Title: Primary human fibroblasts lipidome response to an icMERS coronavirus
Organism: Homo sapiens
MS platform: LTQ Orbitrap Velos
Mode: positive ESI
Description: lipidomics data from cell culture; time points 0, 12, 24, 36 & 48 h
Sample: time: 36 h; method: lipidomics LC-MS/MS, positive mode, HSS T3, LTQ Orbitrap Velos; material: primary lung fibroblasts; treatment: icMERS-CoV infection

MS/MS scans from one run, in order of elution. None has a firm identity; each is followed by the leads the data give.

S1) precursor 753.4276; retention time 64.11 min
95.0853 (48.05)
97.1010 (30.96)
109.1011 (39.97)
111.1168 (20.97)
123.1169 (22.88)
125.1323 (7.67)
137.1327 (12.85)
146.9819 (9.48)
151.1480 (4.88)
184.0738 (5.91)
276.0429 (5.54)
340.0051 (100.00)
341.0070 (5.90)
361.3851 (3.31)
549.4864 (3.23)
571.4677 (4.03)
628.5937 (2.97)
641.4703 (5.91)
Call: Fragments with one fitting formula: 137.1327 C10H17+, 125.1323 C9H17+, 123.1169 C9H15+, 111.1168 C8H15+, 109.1011 C8H13+, 97.1010 C7H13+, 95.0853 C7H11+. Formula: undetermined. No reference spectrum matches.

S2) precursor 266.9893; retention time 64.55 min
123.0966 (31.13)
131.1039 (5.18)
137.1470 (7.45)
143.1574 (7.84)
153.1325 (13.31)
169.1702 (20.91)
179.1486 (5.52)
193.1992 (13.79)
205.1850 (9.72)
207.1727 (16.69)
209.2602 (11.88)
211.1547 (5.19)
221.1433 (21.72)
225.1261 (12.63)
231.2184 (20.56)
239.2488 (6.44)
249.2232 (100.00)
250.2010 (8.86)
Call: Reads as inorganic or metal-containing ion. A better scan would help confirm this. Confidence 0.78.

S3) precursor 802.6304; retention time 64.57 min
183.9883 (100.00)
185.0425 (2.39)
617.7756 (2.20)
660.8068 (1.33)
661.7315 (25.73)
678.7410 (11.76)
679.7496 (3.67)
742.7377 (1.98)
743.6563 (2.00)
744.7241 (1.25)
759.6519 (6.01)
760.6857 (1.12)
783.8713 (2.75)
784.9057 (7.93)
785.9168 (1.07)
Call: Ion formula probably C45H89NO8P+.

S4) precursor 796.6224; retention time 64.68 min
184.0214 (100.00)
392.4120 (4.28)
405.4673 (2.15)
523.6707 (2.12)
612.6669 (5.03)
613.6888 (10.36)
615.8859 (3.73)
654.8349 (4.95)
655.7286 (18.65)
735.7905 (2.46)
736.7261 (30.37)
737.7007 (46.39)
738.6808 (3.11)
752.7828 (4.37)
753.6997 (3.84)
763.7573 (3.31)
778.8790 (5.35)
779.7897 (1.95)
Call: Ion formula probably C46H87NO7P+. A better scan would help confirm this. Some main peaks are unassigned, so the spectrum may be mixed.

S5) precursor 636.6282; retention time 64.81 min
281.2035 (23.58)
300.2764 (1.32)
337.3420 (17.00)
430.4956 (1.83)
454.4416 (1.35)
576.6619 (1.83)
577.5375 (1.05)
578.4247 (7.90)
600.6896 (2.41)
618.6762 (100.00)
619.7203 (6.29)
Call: Ion formula probably C41H82NO3+. Some main peaks are unassigned, so the spectrum may be mixed.

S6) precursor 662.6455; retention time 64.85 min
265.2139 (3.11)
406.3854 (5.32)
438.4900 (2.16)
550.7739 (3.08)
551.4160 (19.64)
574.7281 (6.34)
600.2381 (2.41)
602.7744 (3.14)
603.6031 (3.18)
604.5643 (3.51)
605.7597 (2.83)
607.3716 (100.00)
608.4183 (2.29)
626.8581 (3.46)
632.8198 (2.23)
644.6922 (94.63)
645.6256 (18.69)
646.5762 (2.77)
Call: Ion formula probably C43H84NO3+. A better scan would help confirm this. Some main peaks are unassigned, so the spectrum may be mixed.

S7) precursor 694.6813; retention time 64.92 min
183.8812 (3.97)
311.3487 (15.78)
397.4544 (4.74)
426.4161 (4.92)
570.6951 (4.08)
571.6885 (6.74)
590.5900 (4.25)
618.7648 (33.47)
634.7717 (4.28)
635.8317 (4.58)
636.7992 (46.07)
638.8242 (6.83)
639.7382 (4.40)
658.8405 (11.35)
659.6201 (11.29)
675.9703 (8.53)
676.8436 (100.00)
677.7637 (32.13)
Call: Reads as inorganic or metal-containing ion. Confidence 0.65.

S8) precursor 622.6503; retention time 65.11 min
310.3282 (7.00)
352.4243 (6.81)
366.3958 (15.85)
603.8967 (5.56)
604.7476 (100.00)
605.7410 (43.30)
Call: Reads as inorganic or metal-containing ion. Confidence 0.80.

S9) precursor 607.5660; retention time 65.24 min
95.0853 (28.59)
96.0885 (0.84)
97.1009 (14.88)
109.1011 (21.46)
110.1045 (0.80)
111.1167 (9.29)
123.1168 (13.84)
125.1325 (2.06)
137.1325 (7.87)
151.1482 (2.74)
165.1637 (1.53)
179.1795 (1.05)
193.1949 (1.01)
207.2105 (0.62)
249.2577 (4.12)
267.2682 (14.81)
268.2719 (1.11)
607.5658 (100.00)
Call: Ion formula C39H75O4+; adduct and structure open. Confidence 1.00.
Assigned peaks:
- 95.0853 = C7H11+
- 97.1009 = C7H13+
- 109.1011 = C8H13+
- 111.1167 = C8H15+
- 123.1168 = C9H15+
- 125.1325 = C9H17+
- 137.1325 = C10H17+
- 151.1482 = C11H19+
- 165.1637 = C12H21+
- 249.2577 = C18H33+
- 267.2682 = C18H35O+
- 607.5658 = precursor

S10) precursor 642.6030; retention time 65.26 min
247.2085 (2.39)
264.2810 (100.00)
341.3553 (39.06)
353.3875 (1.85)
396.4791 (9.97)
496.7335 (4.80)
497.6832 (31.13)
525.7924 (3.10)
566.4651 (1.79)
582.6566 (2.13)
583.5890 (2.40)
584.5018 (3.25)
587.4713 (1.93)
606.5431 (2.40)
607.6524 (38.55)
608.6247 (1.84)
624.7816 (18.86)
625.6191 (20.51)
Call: Ion formula probably C39H80NO5+.

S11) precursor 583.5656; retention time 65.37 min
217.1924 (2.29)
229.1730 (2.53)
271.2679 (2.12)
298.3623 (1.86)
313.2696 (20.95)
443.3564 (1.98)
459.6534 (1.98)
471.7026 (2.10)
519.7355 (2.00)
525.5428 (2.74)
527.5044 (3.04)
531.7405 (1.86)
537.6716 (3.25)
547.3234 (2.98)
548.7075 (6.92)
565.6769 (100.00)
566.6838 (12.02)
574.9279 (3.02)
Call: Ion formula probably C37H75O4+. A better scan would help confirm this. Some main peaks are unassigned, so the spectrum may be mixed.

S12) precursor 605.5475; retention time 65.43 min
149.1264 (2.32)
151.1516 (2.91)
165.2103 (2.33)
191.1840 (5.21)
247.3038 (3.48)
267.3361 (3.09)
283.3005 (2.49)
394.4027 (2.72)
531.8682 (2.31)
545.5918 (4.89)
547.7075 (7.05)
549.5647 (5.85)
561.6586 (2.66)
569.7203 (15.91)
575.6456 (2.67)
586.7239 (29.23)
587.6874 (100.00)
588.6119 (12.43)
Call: Reads as inorganic or metal-containing ion. Confidence 0.65.

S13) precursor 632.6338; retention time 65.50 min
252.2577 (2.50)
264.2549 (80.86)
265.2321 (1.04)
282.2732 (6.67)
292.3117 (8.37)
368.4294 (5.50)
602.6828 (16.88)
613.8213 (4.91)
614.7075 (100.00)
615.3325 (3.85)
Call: Reads as inorganic or metal-containing ion. Confidence 0.80.

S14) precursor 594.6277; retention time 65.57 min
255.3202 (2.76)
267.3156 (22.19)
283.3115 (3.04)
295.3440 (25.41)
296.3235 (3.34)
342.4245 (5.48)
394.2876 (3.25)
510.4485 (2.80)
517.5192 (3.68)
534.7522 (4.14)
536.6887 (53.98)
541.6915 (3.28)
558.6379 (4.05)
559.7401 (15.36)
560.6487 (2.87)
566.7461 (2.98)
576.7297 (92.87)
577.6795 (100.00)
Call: Reads as inorganic or metal-containing ion. Confidence 0.65.

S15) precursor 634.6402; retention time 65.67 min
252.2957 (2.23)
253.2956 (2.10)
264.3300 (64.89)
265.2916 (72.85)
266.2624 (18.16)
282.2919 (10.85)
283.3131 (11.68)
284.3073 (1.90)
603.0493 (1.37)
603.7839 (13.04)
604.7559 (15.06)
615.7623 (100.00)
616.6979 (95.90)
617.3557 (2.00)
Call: Reads as inorganic or metal-containing ion. A better scan would help confirm this. Confidence 0.76.

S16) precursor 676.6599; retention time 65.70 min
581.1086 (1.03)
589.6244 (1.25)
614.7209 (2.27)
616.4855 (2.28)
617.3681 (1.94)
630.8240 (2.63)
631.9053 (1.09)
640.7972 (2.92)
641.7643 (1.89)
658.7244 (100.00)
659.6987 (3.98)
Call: Ion formula probably C44H86NO3+. A better scan would help confirm this.

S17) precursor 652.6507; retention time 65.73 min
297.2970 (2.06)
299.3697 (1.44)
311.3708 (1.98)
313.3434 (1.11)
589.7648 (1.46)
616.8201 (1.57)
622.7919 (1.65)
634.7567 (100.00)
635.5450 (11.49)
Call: Ion formula probably C42H84NO3+. The selected precursor is its M+2 isotope peak.

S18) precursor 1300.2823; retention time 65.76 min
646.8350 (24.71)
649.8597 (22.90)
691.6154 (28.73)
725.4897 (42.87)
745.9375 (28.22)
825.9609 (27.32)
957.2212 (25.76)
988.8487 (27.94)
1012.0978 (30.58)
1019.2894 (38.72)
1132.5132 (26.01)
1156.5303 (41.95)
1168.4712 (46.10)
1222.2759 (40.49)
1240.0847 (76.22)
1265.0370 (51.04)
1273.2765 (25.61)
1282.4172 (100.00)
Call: Ion formula probably C84H167N2O6+. Another ion of the same compound would help confirm this.

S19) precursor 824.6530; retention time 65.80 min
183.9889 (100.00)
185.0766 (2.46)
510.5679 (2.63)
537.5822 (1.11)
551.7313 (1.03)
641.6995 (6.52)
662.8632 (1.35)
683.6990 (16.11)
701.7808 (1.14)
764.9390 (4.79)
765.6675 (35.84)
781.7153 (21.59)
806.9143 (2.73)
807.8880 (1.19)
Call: Ion formula probably C48H91NO7P+. A better scan would help confirm this.

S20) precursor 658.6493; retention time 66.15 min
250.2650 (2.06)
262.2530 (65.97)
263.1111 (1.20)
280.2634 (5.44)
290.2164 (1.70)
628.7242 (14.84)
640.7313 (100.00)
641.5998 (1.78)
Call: Ion formula probably C44H84NO2+. Some main peaks are unassigned, so the spectrum may be mixed.

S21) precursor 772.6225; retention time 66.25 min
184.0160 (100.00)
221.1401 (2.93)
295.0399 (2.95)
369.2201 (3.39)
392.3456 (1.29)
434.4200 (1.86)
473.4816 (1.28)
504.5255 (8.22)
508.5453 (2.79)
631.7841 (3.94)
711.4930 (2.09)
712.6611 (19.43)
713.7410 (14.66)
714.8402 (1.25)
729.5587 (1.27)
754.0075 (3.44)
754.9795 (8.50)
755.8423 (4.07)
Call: Tentatively the lipid PC O-36:2 (C44H86NO7P, [M+H]+). A better scan would help confirm this. Confidence 0.68.
Assigned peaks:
- 184.0160 = C7H7NO3P+

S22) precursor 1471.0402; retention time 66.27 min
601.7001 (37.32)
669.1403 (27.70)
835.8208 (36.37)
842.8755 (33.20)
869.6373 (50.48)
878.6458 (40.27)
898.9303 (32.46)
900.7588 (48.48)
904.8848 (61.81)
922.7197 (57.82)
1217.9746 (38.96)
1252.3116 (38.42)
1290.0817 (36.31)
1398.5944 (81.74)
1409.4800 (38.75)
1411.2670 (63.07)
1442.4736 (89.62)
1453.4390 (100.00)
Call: Ion formula probably C81H150NO17P2+. A better scan would help confirm this. Some main peaks are unassigned, so the spectrum may be mixed.

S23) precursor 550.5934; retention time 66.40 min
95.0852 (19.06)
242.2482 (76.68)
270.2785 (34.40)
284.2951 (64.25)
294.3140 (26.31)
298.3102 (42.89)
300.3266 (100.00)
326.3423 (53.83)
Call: Ion formula probably C37H76NO+. Confidence 0.57.
Assigned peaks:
- 95.0852 = C7H11+
- 242.2482 = C15H32NO+
- 270.2785 = C17H36NO+
- 284.2951 = C18H38NO+
- 298.3102 = C19H40NO+
- 300.3266 = C19H42NO+
- 326.3423 = C21H44NO+
Structure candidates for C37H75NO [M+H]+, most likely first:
- N-octadecylnonadecanamide, CCCCCCCCCCCCCCCCCCNC(=O)CCCCCCCCCCCCCCCCCC 0.10
- CCCCCCCCCCCCCCCCCCCCCCNC(=O)CCCCCCCCCCCCCC (in silico) 0.04
- N-heptadecylicosanamide, CCCCCCCCCCCCCCCCCCCC(=O)NCCCCCCCCCCCCCCCCC 0.03
- CCCCCCCCCCCCCCCCCCCNC(=O)CCCCCCCCCCCCCCCCC (in silico) 0.03
- not listed 0.80

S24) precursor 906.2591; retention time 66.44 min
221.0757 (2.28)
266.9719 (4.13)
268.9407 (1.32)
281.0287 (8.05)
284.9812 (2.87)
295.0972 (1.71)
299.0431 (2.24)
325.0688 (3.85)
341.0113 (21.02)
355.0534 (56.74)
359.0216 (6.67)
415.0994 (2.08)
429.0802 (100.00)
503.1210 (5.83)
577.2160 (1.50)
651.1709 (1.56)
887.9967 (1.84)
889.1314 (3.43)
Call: Reads as siloxane background ion. A better scan would help confirm this. Confidence 0.93.

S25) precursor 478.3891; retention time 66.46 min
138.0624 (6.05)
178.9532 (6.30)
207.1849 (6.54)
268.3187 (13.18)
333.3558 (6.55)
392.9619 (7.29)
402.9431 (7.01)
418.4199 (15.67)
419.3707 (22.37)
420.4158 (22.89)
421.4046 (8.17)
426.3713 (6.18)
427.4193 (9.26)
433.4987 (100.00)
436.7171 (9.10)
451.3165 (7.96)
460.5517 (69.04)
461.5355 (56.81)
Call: Ion formula probably C29H52NO4+. A better scan would help confirm this.
